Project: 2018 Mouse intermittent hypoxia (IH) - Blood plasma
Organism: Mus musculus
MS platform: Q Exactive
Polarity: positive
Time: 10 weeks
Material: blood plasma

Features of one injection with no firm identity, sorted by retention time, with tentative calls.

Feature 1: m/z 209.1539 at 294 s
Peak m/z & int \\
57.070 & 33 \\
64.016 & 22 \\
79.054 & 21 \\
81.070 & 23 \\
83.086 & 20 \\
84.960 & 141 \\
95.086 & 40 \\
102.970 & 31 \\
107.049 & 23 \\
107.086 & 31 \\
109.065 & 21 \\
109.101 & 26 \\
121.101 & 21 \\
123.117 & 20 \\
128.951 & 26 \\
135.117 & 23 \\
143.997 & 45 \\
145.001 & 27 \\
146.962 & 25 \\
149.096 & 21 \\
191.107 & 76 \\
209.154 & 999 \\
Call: Fragment formulas: 95.086 C7H11+, 57.070 C4H9+. Tentative composition C13H21O2+.

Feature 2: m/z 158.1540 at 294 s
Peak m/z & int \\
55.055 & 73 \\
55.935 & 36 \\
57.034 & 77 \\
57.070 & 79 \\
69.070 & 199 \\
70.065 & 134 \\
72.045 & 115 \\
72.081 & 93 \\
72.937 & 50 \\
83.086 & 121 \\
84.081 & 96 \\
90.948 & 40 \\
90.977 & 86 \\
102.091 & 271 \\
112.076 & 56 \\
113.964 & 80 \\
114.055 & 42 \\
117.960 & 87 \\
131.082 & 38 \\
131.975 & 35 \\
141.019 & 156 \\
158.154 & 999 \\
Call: Fragments: 102.091 C5H12NO+, 69.070 C5H9+. Ion C9H20NO+, likely [M+H]+ of C9H19NO; structure open.

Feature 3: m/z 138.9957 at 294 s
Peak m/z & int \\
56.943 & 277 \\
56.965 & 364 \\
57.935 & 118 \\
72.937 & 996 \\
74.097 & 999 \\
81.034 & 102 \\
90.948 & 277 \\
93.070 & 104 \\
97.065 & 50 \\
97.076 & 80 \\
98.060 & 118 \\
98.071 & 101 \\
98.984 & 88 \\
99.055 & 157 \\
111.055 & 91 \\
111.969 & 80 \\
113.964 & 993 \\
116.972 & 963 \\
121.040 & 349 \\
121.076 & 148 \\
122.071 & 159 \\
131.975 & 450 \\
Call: No confident match or formula.
